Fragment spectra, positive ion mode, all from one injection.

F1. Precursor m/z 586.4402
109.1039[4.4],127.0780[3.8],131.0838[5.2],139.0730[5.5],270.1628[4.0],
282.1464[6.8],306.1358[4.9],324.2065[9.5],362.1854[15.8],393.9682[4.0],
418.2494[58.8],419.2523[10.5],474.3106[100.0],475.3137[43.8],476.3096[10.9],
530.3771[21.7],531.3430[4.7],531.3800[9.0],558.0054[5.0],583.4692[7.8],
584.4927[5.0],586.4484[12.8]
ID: Tentative composition C36H61NO3P+. This scan alone may not settle the call. RT 9.7 min.

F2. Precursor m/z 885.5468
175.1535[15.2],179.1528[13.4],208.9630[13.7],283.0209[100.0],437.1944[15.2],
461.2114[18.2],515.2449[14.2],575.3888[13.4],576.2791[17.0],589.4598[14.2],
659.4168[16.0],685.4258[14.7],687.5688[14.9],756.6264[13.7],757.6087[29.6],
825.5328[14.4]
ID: Ion C45H83NaO13P+, likely [M+Na]+ of C45H83O13P; structure open. Class: Glycerophospholipids. Confidence 0.79. RT 11.1 min.
Peak formulas, by exact mass: 515.2449 C25H40O9P+; 575.3888 C32H57NaO5P+; 685.4258 C31H67NaO12P+

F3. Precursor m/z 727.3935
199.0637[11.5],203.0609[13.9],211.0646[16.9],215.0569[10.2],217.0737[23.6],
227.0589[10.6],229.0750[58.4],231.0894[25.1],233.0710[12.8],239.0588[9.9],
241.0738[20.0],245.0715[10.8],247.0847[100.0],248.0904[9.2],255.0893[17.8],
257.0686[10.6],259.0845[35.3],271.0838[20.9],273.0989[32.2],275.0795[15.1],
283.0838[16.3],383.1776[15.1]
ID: Formula candidates: C44H59N2O3S2+ (100% of fragment height). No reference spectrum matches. RT 5.3 min.

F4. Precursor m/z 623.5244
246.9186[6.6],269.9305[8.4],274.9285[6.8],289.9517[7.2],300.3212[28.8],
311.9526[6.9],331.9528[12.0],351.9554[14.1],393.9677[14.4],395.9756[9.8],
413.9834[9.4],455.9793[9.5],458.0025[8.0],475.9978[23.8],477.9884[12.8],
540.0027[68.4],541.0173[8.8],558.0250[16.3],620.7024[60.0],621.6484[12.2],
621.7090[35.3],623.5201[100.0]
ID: Reads as inorganic or metal-containing ion. This scan alone may not settle the call. Confidence 0.64. RT 10.4 min.

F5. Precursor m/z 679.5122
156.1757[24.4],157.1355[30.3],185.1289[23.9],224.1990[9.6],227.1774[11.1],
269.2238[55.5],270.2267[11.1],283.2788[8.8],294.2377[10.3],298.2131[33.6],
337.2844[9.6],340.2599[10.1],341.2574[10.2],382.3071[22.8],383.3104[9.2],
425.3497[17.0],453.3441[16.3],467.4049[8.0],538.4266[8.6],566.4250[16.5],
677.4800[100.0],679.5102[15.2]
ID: Fragments with one fitting formula: 156.1757 C10H22N+. No formula scored well. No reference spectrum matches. RT 7.2 min.

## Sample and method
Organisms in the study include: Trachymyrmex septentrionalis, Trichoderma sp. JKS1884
Instrument: maXis
Extract: dichloromethane:methanol 2:1
Time: day 4
Material: fungus garden
Treatment: PBS control
Project: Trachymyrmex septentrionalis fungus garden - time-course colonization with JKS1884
Tags: Fungal garden, Ants, Trachymyrmex septentrionalis, Fungus-growing ants, Trichoderma sp.
